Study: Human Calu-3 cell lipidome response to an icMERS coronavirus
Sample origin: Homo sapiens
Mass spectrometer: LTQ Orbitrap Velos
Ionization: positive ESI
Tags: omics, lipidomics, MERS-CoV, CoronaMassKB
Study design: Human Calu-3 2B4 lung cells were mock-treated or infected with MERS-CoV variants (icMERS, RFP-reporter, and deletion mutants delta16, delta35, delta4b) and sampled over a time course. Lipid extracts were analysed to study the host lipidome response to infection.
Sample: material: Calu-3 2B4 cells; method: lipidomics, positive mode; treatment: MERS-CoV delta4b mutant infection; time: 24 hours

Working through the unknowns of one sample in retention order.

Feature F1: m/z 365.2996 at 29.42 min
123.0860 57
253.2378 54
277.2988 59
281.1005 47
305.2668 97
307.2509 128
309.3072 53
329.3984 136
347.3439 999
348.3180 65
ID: Ion formula probably C21H42NaO3+. Another ion of the same compound would help confirm this.

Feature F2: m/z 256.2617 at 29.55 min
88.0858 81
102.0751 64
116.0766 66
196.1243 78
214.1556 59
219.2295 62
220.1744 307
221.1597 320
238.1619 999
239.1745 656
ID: Ion formula probably C16H34NO+. Much of the strong signal is not assigned to this ion.

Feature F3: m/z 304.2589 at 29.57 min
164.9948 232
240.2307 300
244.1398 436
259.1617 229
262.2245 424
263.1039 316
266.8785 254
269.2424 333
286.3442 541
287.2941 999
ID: Ion formula C18H35NNaO+; adduct and structure open. Another ion of the same compound would help confirm this. Much of the strong signal is not assigned to this ion.

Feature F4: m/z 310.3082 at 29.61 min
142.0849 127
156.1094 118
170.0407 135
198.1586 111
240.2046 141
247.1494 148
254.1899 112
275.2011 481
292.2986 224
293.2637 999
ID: Ion formula probably C20H40NO+.

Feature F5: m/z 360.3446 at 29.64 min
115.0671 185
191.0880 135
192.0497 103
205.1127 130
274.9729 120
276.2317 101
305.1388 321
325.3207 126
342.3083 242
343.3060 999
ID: Ion formula probably C21H46NO3+.

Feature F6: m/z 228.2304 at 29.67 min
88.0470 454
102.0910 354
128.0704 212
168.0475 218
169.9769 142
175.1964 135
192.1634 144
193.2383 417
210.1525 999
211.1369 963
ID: Ion formula probably C14H30NO+. Much of the strong signal is not assigned to this ion.

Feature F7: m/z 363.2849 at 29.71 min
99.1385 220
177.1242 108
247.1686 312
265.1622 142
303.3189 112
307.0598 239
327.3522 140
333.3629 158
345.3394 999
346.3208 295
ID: Ion formula C21H40NaO3+; adduct and structure open. Another ion of the same compound would help confirm this.

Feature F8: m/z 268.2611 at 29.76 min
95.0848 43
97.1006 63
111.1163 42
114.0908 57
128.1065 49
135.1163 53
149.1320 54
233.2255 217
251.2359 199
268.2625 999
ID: Tentatively the lipid FA 17:1 amide (C17H33NO, [M+H]+).
Fragment ions: 95.0848 C7H11+ loss of C10H23NO | 97.1006 C7H13+ loss of C10H21NO | 111.1163 C8H15+ loss of C9H19NO | 114.0908 C6H12NO+ loss of C11H22 | 128.1065 C7H14NO+ loss of C10H20 | 135.1163 C10H15+ loss of C7H19NO | 233.2255 C17H29+ loss of H2O + NH3 | 251.2359 C17H31O+ loss of NH3 | 268.2625 C17H34NO+ precursor
